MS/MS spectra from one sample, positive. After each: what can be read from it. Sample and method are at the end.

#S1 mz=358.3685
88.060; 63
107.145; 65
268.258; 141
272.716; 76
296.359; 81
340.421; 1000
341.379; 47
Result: Best ion formula, uncertain: C22H48NO2+. RT 661 s.

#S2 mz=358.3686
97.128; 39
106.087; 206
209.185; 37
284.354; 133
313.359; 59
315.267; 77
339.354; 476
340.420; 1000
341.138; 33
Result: Best ion formula, uncertain: C22H48NO2+. RT 681 s.

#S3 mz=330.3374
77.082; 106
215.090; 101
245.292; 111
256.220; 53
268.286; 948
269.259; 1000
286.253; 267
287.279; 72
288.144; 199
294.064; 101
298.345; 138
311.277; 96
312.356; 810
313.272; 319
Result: Best ion formula, uncertain: C20H44NO2+. Much of the strong signal is not assigned to this ion. RT 663 s.

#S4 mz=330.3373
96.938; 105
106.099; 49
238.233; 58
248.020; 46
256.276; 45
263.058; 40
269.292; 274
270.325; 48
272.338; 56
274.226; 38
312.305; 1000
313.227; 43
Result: Best ion formula, uncertain: C20H44NO2+. RT 673 s.

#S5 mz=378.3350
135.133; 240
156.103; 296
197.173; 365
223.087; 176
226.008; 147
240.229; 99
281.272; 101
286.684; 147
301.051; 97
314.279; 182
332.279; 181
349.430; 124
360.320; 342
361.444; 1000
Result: Composition C22H45NNaO2+; not identified further. This ion alone may not settle the call. Much of the strong signal is not assigned to this ion. RT 658 s.

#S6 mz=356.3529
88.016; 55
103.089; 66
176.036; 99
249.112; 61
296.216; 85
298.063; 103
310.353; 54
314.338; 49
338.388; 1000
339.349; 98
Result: Best ion formula, uncertain: C22H46NO2+. Much of the strong signal is not assigned to this ion. RT 673 s.

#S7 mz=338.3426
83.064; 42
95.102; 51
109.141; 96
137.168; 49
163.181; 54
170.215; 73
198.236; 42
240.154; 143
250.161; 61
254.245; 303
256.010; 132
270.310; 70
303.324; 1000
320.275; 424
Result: Best ion formula, uncertain: C22H44NO+. A better scan would help confirm this. Much of the strong signal is not assigned to this ion. RT 672 s.

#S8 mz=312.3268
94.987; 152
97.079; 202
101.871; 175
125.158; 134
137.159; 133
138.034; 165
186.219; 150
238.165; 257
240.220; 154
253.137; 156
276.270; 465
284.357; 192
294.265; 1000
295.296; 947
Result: Best ion formula, uncertain: C20H42NO+. A better scan would help confirm this. Much of the strong signal is not assigned to this ion. RT 699 s.

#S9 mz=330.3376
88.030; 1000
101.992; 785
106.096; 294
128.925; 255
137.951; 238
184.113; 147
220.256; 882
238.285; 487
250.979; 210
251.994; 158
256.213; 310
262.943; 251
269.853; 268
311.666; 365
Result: Composition C20H44NO2+; not identified further. Much of the strong signal is not assigned to this ion. RT 704 s.

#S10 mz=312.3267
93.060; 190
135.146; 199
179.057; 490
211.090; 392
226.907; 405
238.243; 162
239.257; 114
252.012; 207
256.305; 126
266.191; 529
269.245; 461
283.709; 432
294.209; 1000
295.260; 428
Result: Best ion formula, uncertain: C20H42NO+. A better scan would help confirm this. Much of the strong signal is not assigned to this ion. RT 689 s.

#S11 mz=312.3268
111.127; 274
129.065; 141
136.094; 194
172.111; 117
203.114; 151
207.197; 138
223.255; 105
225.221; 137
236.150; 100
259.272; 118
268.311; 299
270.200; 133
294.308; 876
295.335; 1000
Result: Best ion formula, uncertain: C20H42NO+. Much of the strong signal is not assigned to this ion. RT 662 s.

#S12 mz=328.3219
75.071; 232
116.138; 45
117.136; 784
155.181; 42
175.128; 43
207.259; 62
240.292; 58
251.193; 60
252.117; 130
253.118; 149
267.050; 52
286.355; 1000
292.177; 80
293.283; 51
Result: Composition C20H42NO2+; not identified further. A better scan would help confirm this. Much of the strong signal is not assigned to this ion. RT 666 s.

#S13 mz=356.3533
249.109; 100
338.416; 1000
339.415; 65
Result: Best ion formula, uncertain: C22H46NO2+. Much of the strong signal is not assigned to this ion. RT 703 s.

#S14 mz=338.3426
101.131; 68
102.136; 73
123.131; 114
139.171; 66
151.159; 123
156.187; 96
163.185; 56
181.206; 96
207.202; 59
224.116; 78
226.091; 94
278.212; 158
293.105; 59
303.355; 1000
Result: Best ion formula, uncertain: C22H44NO+. A better scan would help confirm this. Much of the strong signal is not assigned to this ion. RT 682 s.

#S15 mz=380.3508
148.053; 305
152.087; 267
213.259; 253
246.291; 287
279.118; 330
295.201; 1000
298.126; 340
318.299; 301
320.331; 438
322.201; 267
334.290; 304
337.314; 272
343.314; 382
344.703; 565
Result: Best ion formula, uncertain: C22H47NNaO2+. This ion alone may not settle the call. Much of the strong signal is not assigned to this ion. RT 704 s.

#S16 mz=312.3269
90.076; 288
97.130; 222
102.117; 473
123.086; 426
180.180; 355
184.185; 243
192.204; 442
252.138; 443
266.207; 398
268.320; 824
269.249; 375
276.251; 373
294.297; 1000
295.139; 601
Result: Best ion formula, uncertain: C20H42NO+. A better scan would help confirm this. Much of the strong signal is not assigned to this ion. RT 652 s.

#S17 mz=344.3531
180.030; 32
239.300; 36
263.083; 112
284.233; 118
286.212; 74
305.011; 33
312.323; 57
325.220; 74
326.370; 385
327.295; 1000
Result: Best ion formula, uncertain: C21H46NO2+. A better scan would help confirm this. Much of the strong signal is not assigned to this ion. RT 676 s.

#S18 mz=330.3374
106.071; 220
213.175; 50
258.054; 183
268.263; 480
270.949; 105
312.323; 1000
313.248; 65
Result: Best ion formula, uncertain: C20H44NO2+. RT 653 s.

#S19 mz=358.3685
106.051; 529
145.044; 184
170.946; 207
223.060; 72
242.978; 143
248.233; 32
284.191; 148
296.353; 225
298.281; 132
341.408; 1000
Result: Best ion formula, uncertain: C22H48NO2+. Much of the strong signal is not assigned to this ion. RT 691 s.

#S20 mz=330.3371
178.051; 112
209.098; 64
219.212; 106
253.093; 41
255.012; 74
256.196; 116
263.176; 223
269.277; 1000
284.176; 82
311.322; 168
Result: Best ion formula, uncertain: C20H44NO2+. Much of the strong signal is not assigned to this ion. RT 694 s.

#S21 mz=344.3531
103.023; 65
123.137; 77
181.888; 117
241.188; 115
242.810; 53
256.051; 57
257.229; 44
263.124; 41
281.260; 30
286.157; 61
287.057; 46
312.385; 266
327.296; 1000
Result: Best ion formula, uncertain: C21H46NO2+. Much of the strong signal is not assigned to this ion. RT 706 s.

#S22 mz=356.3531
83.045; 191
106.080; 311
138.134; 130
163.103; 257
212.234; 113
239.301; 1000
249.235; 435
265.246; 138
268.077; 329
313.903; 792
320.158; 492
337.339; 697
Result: Composition C22H46NO2+; not identified further. Much of the strong signal is not assigned to this ion. RT 683 s.

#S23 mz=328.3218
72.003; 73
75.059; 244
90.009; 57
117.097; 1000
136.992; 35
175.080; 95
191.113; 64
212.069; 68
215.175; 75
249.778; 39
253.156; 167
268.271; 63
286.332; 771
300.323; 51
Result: Composition C20H42NO2+; not identified further. Much of the strong signal is not assigned to this ion. RT 697 s.

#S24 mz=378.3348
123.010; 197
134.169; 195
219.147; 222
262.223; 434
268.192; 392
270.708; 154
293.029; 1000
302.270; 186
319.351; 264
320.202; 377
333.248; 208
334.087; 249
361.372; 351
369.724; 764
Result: Best ion formula, uncertain: C22H45NNaO2+. This ion alone may not settle the call. Much of the strong signal is not assigned to this ion. RT 688 s.

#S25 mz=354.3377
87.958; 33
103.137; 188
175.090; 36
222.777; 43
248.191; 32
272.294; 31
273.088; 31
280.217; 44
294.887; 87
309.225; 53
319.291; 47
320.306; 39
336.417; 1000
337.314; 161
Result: Best ion formula, uncertain: C22H44NO2+. Much of the strong signal is not assigned to this ion. RT 706 s.

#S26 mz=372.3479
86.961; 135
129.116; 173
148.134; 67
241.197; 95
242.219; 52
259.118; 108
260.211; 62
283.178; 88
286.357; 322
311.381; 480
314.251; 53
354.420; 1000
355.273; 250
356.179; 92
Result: Best ion formula, uncertain: C22H46NO3+. Much of the strong signal is not assigned to this ion. RT 689 s.

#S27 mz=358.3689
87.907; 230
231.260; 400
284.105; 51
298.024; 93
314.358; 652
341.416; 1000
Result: Best ion formula, uncertain: C22H48NO2+. RT 701 s.

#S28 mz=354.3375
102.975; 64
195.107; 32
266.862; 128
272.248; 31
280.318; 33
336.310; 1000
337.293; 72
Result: Best ion formula, uncertain: C22H44NO2+. Much of the strong signal is not assigned to this ion. RT 686 s.

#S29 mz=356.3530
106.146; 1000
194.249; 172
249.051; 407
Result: Composition C22H46NO2+; not identified further. RT 653 s.

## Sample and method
Organism: Homo sapiens
Mass spectrometer: LTQ Orbitrap Velos
Treatment: viral protein NSP10 plasmid
Time: 48 h
Strain: HEK293T
Material: cells
Title: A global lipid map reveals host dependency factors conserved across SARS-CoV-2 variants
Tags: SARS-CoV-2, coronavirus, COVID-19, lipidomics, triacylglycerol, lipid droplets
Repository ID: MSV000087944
